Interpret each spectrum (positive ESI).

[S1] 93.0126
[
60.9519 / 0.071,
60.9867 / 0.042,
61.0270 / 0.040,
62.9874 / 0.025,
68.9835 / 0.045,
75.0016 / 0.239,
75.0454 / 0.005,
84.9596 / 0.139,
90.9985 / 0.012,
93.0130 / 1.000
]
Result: Tentative composition CH5N2OS+. A better scan would help confirm this. Elutes at 18.2 min.

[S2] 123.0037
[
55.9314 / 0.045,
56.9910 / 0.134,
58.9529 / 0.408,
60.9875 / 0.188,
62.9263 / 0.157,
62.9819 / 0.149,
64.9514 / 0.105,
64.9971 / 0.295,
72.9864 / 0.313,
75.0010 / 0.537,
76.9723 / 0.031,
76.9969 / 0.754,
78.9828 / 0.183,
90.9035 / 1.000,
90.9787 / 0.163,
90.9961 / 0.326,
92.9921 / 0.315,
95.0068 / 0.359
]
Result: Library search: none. No formula scored well. Neutral losses: CH2O to 92.9921, CH2O2 to 76.9969, CH4S to 75.0010, C2H4O2 to 62.9819. Elutes at 18.3 min.

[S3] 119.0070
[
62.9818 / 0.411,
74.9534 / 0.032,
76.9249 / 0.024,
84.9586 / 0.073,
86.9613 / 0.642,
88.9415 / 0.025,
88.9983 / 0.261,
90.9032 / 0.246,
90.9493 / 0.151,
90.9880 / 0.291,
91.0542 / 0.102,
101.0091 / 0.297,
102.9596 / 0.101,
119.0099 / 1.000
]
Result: Reads as inorganic or metal-containing ion. A better scan would help confirm this. Estimated probability 0.73. Elutes at 18.4 min.

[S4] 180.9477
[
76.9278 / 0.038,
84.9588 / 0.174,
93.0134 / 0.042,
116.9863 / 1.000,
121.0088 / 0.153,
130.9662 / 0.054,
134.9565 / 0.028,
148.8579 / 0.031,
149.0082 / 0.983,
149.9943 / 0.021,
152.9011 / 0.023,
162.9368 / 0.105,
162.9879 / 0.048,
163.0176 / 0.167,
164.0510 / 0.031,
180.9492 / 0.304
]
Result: Likely calcium adduct ion: CaC2H5O5S+. Estimated probability 0.63. Elutes at 18.5 min.

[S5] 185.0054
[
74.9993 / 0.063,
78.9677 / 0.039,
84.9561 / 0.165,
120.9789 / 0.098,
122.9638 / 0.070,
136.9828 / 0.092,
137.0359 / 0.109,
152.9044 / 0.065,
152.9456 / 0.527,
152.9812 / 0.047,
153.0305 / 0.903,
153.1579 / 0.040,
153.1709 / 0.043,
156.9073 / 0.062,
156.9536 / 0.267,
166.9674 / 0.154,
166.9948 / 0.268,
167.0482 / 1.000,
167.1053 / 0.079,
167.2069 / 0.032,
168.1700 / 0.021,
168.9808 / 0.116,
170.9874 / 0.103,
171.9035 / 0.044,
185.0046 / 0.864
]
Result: Tentative composition C5H6NaO6+. A better scan would help confirm this. Elutes at 18.2 min.

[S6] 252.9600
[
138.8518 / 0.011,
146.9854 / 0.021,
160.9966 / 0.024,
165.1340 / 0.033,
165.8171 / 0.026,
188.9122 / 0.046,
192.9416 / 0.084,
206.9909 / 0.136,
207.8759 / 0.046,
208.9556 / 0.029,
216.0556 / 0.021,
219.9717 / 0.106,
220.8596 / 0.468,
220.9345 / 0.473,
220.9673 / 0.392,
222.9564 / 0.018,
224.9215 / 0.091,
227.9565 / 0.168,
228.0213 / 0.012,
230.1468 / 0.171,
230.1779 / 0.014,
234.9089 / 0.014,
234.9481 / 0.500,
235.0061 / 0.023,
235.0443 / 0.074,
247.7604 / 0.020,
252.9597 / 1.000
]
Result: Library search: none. No formula scored well. Neutral losses: H2O to 234.9481, CH4O to 220.9345. Elutes at 18.4 min.

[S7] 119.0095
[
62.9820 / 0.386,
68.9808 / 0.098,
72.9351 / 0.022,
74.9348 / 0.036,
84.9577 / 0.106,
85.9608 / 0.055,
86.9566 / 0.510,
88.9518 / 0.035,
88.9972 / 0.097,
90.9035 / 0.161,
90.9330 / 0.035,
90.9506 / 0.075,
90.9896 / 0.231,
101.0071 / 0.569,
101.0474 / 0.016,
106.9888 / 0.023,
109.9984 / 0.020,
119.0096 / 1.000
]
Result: Reads as inorganic or metal-containing ion. A better scan would help confirm this. Estimated probability 0.78. Elutes at 18.4 min.

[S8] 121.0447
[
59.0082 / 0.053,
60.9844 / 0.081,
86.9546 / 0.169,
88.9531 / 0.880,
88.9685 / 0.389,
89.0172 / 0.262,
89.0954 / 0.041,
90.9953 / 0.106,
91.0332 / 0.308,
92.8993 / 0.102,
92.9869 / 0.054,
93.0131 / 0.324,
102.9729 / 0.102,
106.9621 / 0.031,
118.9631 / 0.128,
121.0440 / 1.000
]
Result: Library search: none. No formula scored well. Neutral losses: C2H4 to 93.0131, CH2O to 91.0332, CH4O to 89.0172. Elutes at 18.2 min.

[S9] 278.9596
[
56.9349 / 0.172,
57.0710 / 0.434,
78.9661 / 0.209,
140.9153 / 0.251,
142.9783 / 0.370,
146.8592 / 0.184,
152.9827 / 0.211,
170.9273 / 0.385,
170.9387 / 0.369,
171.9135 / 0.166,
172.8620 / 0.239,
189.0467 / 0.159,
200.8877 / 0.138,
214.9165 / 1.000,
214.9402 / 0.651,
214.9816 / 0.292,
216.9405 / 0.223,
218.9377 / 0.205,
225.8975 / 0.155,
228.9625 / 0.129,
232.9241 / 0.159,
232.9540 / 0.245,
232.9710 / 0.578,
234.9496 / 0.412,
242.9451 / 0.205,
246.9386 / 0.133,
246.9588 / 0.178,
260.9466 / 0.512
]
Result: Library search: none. No formula scored well. Neutral losses: H2O to 260.9466, CH2O2 to 232.9540, C2H4O2 to 218.9377. Elutes at 18.2 min.

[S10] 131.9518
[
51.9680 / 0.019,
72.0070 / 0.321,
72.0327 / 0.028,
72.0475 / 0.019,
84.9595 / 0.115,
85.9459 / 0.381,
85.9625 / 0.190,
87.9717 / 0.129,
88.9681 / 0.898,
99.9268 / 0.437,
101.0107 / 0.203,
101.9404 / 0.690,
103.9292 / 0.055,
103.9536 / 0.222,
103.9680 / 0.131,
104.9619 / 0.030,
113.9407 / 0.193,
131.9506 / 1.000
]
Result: Reads as inorganic or metal-containing ion. Estimated probability 0.80. Elutes at 18.4 min.

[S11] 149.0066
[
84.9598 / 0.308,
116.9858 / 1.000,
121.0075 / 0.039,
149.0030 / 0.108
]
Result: Reads as inorganic or metal-containing ion. Estimated probability 0.80. Elutes at 18.3 min.

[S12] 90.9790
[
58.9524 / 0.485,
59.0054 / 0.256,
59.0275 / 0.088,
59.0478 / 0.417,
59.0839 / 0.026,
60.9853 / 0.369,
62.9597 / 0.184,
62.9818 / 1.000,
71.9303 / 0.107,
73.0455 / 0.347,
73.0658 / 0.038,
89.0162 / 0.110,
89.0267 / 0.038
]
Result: Reads as inorganic or metal-containing ion. A better scan would help confirm this. Estimated probability 0.76. Elutes at 18.4 min.

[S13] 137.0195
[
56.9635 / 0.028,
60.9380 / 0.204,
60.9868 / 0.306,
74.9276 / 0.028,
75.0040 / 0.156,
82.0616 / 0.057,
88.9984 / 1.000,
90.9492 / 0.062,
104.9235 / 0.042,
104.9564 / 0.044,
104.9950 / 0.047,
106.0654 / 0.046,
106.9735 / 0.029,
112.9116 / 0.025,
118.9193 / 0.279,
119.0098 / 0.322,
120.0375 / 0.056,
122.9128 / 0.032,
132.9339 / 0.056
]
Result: Reads as inorganic or metal-containing ion. Estimated probability 0.80. Elutes at 18.4 min.

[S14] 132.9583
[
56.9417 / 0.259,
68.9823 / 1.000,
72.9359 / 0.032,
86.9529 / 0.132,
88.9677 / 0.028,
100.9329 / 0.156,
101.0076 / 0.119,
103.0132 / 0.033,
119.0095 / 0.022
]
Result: Reads as inorganic or metal-containing ion. Estimated probability 0.80. Elutes at 18.3 min.

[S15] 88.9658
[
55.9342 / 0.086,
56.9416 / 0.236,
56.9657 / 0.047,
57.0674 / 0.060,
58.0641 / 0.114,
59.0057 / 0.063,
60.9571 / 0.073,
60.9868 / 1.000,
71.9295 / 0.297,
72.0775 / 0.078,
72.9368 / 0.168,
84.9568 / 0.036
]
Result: Reads as inorganic or metal-containing ion. Estimated probability 0.80. Elutes at 18.5 min.

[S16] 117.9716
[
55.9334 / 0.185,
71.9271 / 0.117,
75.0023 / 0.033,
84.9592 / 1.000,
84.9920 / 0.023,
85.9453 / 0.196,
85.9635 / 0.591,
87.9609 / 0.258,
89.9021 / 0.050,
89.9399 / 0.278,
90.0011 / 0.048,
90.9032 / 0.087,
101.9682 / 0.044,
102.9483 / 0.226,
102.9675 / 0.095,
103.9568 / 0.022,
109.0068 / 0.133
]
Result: Reads as inorganic or metal-containing ion. Estimated probability 0.80. Elutes at 18.3 min.

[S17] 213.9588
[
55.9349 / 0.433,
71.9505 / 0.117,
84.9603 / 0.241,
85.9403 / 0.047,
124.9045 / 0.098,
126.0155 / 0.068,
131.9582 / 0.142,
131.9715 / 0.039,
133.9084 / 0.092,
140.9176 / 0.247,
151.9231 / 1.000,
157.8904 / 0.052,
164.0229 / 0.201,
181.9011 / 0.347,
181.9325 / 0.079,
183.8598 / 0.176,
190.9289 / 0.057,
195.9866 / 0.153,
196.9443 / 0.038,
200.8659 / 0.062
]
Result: Reads as inorganic or metal-containing ion. A better scan would help confirm this. Estimated probability 0.71. Elutes at 18.4 min.

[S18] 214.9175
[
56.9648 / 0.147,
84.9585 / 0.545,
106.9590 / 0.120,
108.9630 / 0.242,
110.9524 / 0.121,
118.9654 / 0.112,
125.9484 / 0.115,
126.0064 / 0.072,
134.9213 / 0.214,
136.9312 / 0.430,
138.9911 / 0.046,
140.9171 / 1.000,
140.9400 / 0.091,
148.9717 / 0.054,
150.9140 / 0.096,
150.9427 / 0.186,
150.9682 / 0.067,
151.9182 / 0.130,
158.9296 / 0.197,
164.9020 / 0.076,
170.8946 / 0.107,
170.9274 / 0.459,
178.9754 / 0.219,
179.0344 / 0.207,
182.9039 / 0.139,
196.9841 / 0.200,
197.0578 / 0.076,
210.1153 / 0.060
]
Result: Reads as inorganic or metal-containing ion. A better scan would help confirm this. Estimated probability 0.78. Elutes at 18.4 min.

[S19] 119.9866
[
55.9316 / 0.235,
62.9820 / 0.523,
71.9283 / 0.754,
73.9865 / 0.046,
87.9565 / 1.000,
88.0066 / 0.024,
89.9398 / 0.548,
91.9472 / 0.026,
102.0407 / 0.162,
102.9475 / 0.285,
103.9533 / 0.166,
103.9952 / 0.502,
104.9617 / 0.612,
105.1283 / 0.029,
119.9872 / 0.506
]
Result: Reads as inorganic or metal-containing ion. A better scan would help confirm this. Estimated probability 0.72. Elutes at 18.3 min.

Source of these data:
Instrument: 6545 Q-TOF LC/MS
Run details: run type: blank
Dataset: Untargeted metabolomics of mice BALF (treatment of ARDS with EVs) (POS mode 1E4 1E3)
